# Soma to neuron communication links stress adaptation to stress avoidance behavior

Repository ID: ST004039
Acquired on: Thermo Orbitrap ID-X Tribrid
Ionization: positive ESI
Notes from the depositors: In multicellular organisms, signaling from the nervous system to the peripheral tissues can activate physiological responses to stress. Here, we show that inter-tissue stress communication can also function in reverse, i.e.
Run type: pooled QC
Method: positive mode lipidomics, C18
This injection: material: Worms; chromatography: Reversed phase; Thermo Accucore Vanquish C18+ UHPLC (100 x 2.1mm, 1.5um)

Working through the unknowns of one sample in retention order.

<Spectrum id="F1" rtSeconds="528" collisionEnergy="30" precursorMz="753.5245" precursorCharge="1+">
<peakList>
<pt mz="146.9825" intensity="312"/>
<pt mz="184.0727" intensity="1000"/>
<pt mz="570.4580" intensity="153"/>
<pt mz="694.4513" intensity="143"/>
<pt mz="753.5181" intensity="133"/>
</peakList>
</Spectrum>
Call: Mass differences fit C3H9N to 694.4513. Best ion formula, uncertain: C40H76NNaO8P+. Class: Glycerophospholipids. The selected precursor is its M+1 isotope peak.

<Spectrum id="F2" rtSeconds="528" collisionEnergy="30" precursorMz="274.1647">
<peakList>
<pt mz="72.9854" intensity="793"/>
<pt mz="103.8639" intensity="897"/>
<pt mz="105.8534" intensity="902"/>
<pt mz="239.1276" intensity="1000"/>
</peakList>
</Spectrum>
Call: Mass differences fit H2O + NH3 to 239.1276. Best ion formula, uncertain: C13H24NO5+. A better scan would help confirm this. Much of the strong signal is not assigned to this ion.

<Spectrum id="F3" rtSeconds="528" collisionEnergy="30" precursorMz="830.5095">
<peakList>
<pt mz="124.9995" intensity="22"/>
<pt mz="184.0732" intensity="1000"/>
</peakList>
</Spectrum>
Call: Best ion formula, uncertain: C45H78KNO8P+. The spectrum may be mixed.

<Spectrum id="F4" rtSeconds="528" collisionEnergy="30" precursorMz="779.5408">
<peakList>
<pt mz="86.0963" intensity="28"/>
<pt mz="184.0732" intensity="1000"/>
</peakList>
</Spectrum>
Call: Likely the lipid PC 36:6 (C44H76NO8P, [M+H]+). The selected precursor is its M+1 isotope peak.

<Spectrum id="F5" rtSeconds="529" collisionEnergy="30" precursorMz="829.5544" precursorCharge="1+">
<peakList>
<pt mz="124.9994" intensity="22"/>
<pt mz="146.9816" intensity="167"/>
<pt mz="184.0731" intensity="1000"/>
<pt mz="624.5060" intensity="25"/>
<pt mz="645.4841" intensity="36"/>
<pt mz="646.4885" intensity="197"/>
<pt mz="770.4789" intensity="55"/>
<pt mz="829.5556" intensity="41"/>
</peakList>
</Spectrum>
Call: Best ion formula, uncertain: C46H80NNaO8P+. The selected precursor is its M+1 isotope peak.

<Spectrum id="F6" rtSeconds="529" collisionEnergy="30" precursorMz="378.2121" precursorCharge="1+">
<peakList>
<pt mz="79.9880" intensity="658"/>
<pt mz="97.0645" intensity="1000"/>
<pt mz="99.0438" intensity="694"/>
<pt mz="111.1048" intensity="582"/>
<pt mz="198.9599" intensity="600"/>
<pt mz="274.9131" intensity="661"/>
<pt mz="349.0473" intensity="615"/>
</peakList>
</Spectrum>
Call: The ion is C17H32NO8+. A better scan would help confirm this.

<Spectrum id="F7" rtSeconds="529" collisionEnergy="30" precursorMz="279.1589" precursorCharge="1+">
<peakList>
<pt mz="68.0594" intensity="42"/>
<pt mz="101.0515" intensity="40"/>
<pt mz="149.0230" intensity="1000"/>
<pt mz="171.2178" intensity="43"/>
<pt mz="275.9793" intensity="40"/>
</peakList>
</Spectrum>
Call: Likely formula C16H22O4 ([M+H]+, ion C16H23O4+). Class: Benzene and substituted derivatives.
Chance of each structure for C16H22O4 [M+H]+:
Dibutyl phthalate, CCCCOC(=O)c1ccccc1C(=O)OCCCC: 0.26
Octyl hydrogen phthalate, CCCCCCCCOC(=O)c1ccccc1C(=O)O: 0.06
Diisobutyl phthalate, CC(C)COC(=O)c1ccccc1C(=O)OCC(C)C: 0.06
something else: 0.62

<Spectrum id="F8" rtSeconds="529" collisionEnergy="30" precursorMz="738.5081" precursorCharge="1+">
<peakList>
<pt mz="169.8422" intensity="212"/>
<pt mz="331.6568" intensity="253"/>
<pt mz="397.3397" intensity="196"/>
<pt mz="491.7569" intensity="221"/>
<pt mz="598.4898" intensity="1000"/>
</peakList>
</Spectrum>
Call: The ion is C41H73NO8P+. A better scan would help confirm this.

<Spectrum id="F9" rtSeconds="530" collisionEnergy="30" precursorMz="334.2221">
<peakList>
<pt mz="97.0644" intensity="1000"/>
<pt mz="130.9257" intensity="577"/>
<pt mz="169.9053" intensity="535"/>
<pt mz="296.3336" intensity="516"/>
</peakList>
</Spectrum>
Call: Best ion formula, uncertain: C16H32NO6+. A better scan would help confirm this. Much of the strong signal is not assigned to this ion. The spectrum may be mixed.

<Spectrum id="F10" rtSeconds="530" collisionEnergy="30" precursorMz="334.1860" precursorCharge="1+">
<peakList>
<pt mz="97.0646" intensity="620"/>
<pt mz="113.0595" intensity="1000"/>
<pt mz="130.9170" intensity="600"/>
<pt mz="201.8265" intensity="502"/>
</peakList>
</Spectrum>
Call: Likely formula C15H24O7 ([M+NH4]+, ion C15H28NO7+). A better scan would help confirm this.

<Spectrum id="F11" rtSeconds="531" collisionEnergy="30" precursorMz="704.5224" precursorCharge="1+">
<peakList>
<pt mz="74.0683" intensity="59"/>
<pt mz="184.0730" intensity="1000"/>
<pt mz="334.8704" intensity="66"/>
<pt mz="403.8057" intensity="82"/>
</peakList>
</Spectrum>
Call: Likely formula C38H74NO8P ([M+H]+, ion C38H75NO8P+). Class: Glycerophospholipids.

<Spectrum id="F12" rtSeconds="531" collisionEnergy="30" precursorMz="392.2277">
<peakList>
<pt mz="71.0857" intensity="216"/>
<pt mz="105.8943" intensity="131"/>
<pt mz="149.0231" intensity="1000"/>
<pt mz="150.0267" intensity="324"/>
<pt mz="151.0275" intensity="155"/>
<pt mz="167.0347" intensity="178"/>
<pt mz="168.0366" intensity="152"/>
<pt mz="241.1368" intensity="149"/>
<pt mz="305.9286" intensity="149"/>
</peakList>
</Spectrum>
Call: Best ion formula, uncertain: C18H34NO8+. This spectrum alone may not be enough to confirm it. The spectrum may be mixed.

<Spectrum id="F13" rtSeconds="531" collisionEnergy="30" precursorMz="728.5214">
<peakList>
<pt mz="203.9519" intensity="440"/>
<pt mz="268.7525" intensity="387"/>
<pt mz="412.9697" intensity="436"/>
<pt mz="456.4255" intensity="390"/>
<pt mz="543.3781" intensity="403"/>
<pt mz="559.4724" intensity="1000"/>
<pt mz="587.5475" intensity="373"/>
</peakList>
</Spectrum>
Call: Best ion formula, uncertain: C40H75NO8P+.

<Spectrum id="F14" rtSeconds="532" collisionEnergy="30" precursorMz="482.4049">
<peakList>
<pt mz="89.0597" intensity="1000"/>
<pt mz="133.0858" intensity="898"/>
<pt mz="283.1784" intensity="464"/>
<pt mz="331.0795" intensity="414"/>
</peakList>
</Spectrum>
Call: Likely formula C25H52O7 ([M+NH4]+, ion C25H56NO7+). Class: Organooxygen compounds. A better scan would help confirm this.
Chance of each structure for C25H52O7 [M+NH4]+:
CCCCCCCCCCCCCOCCOCCOCCOCCOCCOCCO: 0.30
CCCCCCCCCCCC(C)OCCOCCOCCOCCOCCOCCO (in silico): 0.04
CC(C)CCCCCCCCCCOCCOCCOCCOCCOCCOCCO: 0.03
something else: 0.63

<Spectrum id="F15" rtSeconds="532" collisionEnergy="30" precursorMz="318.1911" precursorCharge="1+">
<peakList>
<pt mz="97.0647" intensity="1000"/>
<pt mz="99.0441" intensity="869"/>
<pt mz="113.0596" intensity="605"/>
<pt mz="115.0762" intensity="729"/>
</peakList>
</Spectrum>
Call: Main product ions: 99.0441 C5H7O2+, 97.0647 C6H9O+. Best ion formula, uncertain: C15H28NO6+.

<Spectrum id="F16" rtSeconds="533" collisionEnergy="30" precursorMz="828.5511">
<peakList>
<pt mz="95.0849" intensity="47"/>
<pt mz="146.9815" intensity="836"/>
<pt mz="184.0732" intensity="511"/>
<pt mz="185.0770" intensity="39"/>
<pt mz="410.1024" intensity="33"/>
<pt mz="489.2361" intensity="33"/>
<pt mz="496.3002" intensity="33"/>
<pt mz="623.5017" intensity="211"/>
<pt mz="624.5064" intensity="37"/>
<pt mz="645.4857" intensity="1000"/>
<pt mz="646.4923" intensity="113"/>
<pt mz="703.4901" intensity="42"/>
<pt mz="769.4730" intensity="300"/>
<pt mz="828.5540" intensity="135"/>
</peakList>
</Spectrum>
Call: A weak lead: PC 38:6, C46H80NO8P, [M+Na]+.

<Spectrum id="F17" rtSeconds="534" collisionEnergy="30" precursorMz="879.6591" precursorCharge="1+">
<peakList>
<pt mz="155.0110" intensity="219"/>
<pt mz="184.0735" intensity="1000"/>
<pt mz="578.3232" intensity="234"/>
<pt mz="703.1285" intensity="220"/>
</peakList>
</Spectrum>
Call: Best ion formula, uncertain: C50H92N2O8P+. A better scan would help confirm this.

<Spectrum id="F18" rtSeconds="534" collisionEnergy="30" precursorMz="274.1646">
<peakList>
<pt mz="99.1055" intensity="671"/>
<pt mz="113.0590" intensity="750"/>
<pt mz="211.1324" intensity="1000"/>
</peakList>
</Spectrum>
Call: Best ion formula, uncertain: C13H24NO5+. A better scan would help confirm this.

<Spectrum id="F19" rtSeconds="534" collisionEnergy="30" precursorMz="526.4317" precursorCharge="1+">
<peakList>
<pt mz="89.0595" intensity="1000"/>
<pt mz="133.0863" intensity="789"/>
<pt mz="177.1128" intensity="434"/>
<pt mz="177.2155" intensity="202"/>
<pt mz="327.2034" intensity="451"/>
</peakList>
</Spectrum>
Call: Likely formula C27H56O8 ([M+NH4]+, ion C27H60NO8+). A better scan would help confirm this.
Chance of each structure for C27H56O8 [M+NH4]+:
CCCCCCCCCCCCCOCCOCCOCCOCCOCCOCCOCCO: 0.21
CCCCCCCCCCCC(C)OCCOCCOCCOCCOCCOCCOCCO (in silico): 0.05
something else: 0.74

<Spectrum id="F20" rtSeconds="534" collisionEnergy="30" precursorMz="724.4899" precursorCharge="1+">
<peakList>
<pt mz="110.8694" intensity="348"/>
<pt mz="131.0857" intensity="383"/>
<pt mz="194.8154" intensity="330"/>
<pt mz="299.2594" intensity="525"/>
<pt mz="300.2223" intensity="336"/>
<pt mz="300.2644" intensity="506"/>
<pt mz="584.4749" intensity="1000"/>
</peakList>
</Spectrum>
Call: Best ion formula, uncertain: C40H71NO8P+. A better scan would help confirm this.

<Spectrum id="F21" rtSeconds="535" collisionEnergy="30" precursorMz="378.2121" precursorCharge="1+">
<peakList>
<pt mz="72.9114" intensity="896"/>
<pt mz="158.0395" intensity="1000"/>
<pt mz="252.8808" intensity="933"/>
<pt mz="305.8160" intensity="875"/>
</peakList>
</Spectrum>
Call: Best ion formula, uncertain: C17H32NO8+. A better scan would help confirm this. Much of the strong signal is not assigned to this ion.

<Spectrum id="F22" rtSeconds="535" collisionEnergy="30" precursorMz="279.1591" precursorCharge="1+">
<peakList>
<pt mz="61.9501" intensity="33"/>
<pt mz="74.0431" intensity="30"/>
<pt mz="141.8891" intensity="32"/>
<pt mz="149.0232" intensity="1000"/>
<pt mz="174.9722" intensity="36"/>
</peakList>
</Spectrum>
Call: Best ion formula, uncertain: C16H23O4+. Class: Benzene and substituted derivatives.
Chance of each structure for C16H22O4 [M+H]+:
Dibutyl phthalate, CCCCOC(=O)c1ccccc1C(=O)OCCCC: 0.26
Diisobutyl phthalate, CC(C)COC(=O)c1ccccc1C(=O)OCC(C)C: 0.06
Octyl hydrogen phthalate, CCCCCCCCOC(=O)c1ccccc1C(=O)O: 0.05
something else: 0.63

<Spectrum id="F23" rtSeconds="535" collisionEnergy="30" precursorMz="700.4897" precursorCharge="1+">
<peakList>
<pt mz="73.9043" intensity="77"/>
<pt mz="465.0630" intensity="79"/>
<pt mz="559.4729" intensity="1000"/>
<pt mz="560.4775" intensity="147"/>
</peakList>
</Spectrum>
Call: Likely formula C38H70NO8P ([M+H]+, ion C38H71NO8P+).

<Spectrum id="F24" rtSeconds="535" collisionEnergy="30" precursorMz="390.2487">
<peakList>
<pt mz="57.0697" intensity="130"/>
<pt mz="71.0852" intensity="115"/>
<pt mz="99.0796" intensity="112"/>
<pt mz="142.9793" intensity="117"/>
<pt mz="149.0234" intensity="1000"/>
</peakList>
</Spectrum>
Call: Small ions: 71.0852 C5H11+, 57.0697 C4H9+. No confident formula. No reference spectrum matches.

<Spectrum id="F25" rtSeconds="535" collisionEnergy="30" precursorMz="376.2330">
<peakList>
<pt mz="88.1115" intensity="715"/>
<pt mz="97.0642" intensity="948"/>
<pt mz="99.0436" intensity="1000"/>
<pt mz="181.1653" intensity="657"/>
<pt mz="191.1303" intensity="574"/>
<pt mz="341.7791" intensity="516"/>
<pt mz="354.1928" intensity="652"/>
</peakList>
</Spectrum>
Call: Best ion formula, uncertain: C18H34NO7+. A better scan would help confirm this.

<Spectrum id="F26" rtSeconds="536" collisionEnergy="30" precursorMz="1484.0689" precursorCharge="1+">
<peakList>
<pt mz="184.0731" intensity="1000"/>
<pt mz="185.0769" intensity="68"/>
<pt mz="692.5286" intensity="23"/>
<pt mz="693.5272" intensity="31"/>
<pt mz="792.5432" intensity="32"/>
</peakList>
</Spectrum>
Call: Best ion formula, uncertain: C82H153N2O16P2+.

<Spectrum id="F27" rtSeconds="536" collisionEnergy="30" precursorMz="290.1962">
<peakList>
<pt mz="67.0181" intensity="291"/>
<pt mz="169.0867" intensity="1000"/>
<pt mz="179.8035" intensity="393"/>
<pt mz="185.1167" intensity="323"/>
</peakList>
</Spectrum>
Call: Best ion formula, uncertain: C14H28NO5+. A better scan would help confirm this. Much of the strong signal is not assigned to this ion. The spectrum may be mixed.

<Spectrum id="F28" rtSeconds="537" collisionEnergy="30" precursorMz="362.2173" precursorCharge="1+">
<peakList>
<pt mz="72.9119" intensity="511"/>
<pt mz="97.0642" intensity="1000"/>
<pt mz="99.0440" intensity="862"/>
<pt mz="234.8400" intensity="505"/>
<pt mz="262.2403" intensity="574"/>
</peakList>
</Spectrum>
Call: The ion is C17H32NO7+. A better scan would help confirm this.
Chance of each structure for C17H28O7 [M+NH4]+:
[6-oxo-6-(2-prop-2-enoyloxyethoxy)hexyl] 6-hydroxyhexanoate, C=CC(=O)OCCOC(=O)CCCCCOC(=O)CCCCCO: 0.28
something else: 0.72

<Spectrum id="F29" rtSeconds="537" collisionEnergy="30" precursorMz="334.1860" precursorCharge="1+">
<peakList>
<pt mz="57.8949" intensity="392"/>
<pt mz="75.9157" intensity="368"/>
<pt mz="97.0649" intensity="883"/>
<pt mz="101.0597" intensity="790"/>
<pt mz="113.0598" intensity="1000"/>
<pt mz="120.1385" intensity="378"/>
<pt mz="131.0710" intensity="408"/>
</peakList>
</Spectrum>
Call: Best ion formula, uncertain: C15H28NO7+. A better scan would help confirm this.
